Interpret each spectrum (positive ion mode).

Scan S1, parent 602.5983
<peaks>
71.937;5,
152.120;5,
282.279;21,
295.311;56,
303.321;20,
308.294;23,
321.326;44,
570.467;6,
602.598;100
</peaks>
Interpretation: Tentative composition C39H76N3O+. Estimated probability 0.62. Retention 371 s.
Candidates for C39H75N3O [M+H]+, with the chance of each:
  CCCCCCCCC=CCCCCCCCC(=O)NC(C)N1CCN=C1CCCCCCCCCCCCCCCC (in silico): 19%
  something else: 81%
Assigned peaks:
  282.279: C18H36NO+
  295.311: C19H39N2+
  321.326: C21H41N2+
  602.598: C39H76N3O+ precursor

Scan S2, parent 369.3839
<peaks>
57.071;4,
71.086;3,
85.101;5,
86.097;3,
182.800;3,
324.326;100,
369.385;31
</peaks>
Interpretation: Likely Stearamidopropyl dimethylamine, CCCCCCCCCCCCCCCCCC(=O)NCCCN(C)C or a close isomer (C23H48N2O, [M+H]+). Estimated probability 0.80. Retention 358 s.
Candidates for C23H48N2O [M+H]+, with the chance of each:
  Stearamidopropyl dimethylamine, CCCCCCCCCCCCCCCCCC(=O)NCCCN(C)C: 80%
  something else: 20%
Assigned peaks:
  85.101: C6H13+
  324.326: C21H42NO+ (loss of C2H7N)
  369.385: C23H49N2O+ precursor

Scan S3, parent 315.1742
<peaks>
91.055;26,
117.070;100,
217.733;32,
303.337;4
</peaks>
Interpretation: Tentative composition C23H23O+. Estimated probability 0.52. Retention 360 s.
Assigned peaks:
  91.055: C7H7+
  117.070: C9H9+ (loss of C14H14O)

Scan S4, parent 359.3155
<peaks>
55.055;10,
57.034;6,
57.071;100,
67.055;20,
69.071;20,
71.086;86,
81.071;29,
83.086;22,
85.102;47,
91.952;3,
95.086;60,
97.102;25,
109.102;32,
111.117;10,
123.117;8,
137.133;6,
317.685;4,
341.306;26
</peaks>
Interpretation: Likely the lipid MG 18:0 (C21H42O4, [M+H]+). Estimated probability 0.74. Retention 377 s.
Assigned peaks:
  55.055: C4H7+
  57.034: C3H5O+
  57.071: C4H9+
  67.055: C5H7+
  69.071: C5H9+
  71.086: C5H11+
  81.071: C6H9+
  83.086: C6H11+
  85.102: C6H13+
  95.086: C7H11+
  97.102: C7H13+
  109.102: C8H13+
  111.117: C8H15+
  123.117: C9H15+
  137.133: C10H17+
  341.306: C21H41O3+ (loss of H2O)

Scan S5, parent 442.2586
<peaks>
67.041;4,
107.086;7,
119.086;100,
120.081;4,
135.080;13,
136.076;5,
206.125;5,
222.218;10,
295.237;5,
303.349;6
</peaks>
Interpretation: Tentative composition C26H36NO5+. This scan alone may not settle the call. Estimated probability 0.82. Retention 348 s.
Assigned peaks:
  107.086: C8H11+
  119.086: C9H11+
  120.081: C8H10N+
  135.080: C9H11O+
  136.076: C8H10NO+

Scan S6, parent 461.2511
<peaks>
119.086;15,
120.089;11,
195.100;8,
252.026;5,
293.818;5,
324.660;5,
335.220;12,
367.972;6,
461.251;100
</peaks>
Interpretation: Tentative composition C24H38NaO7+. Estimated probability 0.68. Retention 317 s.
Assigned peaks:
  119.086: C9H11+
  195.100: C9H16NaO3+
  335.220: C18H32NaO4+ (loss of C6H6O3)
  461.251: C24H38NaO7+ precursor

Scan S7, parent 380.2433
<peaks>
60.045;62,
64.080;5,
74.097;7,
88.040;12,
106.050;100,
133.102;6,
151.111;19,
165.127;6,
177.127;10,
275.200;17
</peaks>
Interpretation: Ion C21H34NO5+, likely [M+H]+ of C21H33NO5; structure open. Estimated probability 0.89. Retention 335 s.
Assigned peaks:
  60.045: C2H6NO+
  74.097: C4H12N+
  88.040: C3H6NO2+
  106.050: C3H8NO3+
  133.102: C10H13+
  151.111: C10H15O+
  165.127: C11H17O+
  177.127: C12H17O+

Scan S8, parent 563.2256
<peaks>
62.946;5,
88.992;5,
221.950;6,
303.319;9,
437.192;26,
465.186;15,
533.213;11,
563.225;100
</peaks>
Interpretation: Tentative composition C30H36NaO9+. This scan alone may not settle the call. Retention 321 s.

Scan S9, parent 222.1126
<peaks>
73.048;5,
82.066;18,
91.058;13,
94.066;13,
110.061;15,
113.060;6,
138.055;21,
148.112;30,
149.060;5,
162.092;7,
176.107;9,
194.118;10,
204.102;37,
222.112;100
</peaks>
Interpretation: Ion C12H16NO3+, likely [M+H]+ of C12H15NO3; structure open. Estimated probability 0.88. Retention 316 s.
Assigned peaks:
  82.066: C5H8N+ (loss of C7H8O3)
  94.066: C6H8N+ (loss of C6H8O3)
  110.061: C6H8NO+ (loss of C6H8O2)
  113.060: C6H9O2+ (loss of C6H7NO)
  138.055: C7H8NO2+ (loss of C5H8O)
  148.112: C10H14N+ (loss of C2H2O3)
  149.060: C9H9O2+ (loss of C3H7NO)
  162.092: C10H12NO+ (loss of C2H4O2)
  176.107: C11H14NO+ (loss of CH2O2)
  194.118: C11H16NO2+ (loss of CO)
  204.102: C12H14NO2+ (loss of H2O)
  222.112: C12H16NO3+ precursor

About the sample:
Organisms in the study include: Botrytis cinerea, Bacillus subtilis
Instrument: Q Exactive HF
Study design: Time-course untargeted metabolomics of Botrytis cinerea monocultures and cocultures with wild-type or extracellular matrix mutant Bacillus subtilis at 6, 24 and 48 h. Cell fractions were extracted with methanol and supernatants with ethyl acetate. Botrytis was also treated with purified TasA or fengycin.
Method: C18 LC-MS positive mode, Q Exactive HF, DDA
Study: Botrytis-Bacillus - Interaction
